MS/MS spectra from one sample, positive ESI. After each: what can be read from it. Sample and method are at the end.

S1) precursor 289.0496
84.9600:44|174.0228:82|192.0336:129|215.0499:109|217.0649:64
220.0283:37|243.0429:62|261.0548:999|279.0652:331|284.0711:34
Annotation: Mass differences fit CO to 261.0548, C2H2O3 to 215.0499. No confident formula. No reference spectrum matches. tR 72 s.

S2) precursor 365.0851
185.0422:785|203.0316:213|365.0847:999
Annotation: Mass differences fit C6H10O5 to 203.0316. [M+Na]+ of C15H18O9; a weak lead is Glucocaffeic acid, O=C(O)C=Cc1ccc(OC2OC(CO)C(O)C(O)C2O)c(O)c1 or something close to it. Confidence 0.59. tR 83 s.
Possible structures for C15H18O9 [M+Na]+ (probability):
  Caffeic acid hexoside, O=C(C=Cc1ccc(O)c(O)c1)OC1OC(CO)C(O)C(O)C1O 0.17
  Glucocaffeic acid, O=C(O)C=Cc1ccc(OC2OC(CO)C(O)C(O)C2O)c(O)c1 0.08
  Caffeic acid 3-glucoside, O=C(O)C=Cc1ccc(O)c(OC2OC(CO)C(O)C(O)C2O)c1 0.05
  O=C(O)C(=Cc1ccc(O)cc1)OC1OC(CO)C(O)C(O)C1O 0.03
  something else 0.67

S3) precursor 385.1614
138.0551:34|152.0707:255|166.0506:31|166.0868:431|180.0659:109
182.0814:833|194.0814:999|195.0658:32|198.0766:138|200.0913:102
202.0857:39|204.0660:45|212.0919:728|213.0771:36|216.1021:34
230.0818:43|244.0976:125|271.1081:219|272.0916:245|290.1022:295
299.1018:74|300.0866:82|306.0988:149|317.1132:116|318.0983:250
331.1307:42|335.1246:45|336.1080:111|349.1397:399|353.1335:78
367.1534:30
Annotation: Mass differences fit 2 H2O to 349.1397, C8H13NO5 to 182.0814. Small ions: 166.0868 C9H12NO2+, 152.0707 C8H10NO2+. Ranked ion formulas (unconfirmed): C17H25N2O8+ 0.87. If right, neutral C17H24N2O8, [M+H]+. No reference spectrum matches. tR 44 s.

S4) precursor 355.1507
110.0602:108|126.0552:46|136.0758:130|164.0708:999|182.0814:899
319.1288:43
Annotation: Ion formula probably C16H23N2O7+. This ion alone may not settle the call. Confidence 0.78. tR 38 s.

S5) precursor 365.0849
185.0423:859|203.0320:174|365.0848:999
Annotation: Mass differences fit C6H10O5 to 203.0320. Ion formula probably C15H18NaO9+. Confidence 0.79. tR 73 s.
Possible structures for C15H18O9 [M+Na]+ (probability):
  Caffeic acid 3-glucoside, O=C(O)C=Cc1ccc(O)c(OC2OC(CO)C(O)C(O)C2O)c1 0.20
  Glucocaffeic acid, O=C(O)C=Cc1ccc(OC2OC(CO)C(O)C(O)C2O)c(O)c1 0.04
  something else 0.76

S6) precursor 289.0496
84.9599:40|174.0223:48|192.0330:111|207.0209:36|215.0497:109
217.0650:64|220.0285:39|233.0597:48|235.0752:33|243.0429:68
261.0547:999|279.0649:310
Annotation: Mass differences fit CO to 261.0547, C2H2O3 to 215.0497. No confident formula. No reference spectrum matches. tR 62 s.

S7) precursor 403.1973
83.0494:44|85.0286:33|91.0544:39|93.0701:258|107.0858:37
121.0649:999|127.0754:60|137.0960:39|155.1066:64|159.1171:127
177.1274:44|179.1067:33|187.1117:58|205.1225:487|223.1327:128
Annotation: Mass differences fit C6H12O6 to 223.1327. C19H31O9+; most likely C19H30O9 as [M+H]+. No structure assigned. Confidence 0.84. tR 82 s.

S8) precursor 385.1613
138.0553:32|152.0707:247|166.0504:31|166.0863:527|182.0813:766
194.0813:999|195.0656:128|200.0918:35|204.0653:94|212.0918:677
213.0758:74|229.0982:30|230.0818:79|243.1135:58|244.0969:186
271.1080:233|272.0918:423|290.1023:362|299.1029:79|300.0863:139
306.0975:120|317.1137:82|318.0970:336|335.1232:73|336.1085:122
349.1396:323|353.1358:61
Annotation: Mass differences fit 2 H2O to 349.1396, C8H13NO5 to 182.0813. Ion formula probably C17H25N2O8+. This ion alone may not settle the call. Confidence 0.90. tR 38 s.

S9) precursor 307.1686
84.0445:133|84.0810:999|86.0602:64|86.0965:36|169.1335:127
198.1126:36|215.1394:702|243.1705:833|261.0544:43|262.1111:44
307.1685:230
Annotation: Small ions: 86.0602 C4H8NO+, 84.0810 C5H10N+, 84.0445 C4H6NO+. Commonly read as 84.0810 (lysine or pipecolate immonium), though other structures fit. Ranked ion formulas (unconfirmed): C13H27N2O4S+ 0.71. If right, neutral C13H26N2O4S, [M+H]+. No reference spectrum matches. tR 72 s.

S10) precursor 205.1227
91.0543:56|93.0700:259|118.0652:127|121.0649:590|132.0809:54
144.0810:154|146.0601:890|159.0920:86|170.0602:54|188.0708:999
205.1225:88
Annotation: Ion formula C13H17O2+; adduct and structure open. This scan alone may not settle the call. Some main peaks are unassigned, so the spectrum may be mixed. tR 83 s.

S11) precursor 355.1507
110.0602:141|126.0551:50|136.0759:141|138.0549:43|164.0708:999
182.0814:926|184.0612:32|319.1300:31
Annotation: Ion formula probably C16H23N2O7+. This ion alone may not settle the call. Confidence 0.77. tR 33 s.

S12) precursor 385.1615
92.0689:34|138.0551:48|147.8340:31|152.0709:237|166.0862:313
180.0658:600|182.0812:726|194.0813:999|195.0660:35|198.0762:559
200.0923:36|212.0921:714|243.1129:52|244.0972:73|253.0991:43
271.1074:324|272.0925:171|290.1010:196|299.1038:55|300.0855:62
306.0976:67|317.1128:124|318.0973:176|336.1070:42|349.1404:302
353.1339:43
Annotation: Mass differences fit 2 H2O to 349.1404, C8H13NO5 to 182.0812. Ranked ion formulas (unconfirmed): C17H25N2O8+ 0.53. Assuming C17H25N2O8+: assigned ions: 194.0813 C10H12NO3+, 182.0812 C9H12NO3+. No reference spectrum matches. tR 49 s.

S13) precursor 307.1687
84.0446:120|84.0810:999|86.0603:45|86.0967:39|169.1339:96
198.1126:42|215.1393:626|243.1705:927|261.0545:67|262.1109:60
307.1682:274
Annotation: Small ions: 169.1339 C9H17N2O+, 84.0810 C5H10N+, 84.0446 C4H6NO+. Commonly read as 84.0810 (lysine or pipecolate immonium), though other structures fit. Ranked ion formulas (unconfirmed): C13H27N2O4S+ 0.78. If right, neutral C13H26N2O4S, [M+H]+. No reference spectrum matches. tR 62 s.

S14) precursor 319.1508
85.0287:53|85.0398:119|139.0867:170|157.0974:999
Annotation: Mass differences fit C6H10O5 to 157.0974, C6H12O6 to 139.0867. Ion formula probably C13H23N2O7+. Confidence 0.64. tR 36 s.

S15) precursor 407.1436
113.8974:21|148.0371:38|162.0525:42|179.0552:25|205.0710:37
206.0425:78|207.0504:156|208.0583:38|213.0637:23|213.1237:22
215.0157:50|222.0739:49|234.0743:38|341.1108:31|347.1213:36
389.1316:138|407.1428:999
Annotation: Mass differences fit C2H4O2 to 347.1213. Ranked ion formulas (unconfirmed): C17H24N2NaO8+ 0.13. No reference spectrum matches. tR 37 s.

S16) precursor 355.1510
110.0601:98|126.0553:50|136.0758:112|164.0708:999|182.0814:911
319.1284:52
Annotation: Ion formula probably C16H23N2O7+. This ion alone may not settle the call. Confidence 0.55. tR 48 s.

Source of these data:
Species: Cucumis melo (melon)
Instrument: Q Exactive
Sample: material: leaves; treatment: co-inoculation Pseudomonas chlororaphis 1606 + Bacillus subtilis 3610; time: 5 days
Project: bacterized leaves
Tags: Leaves changes after bacterization
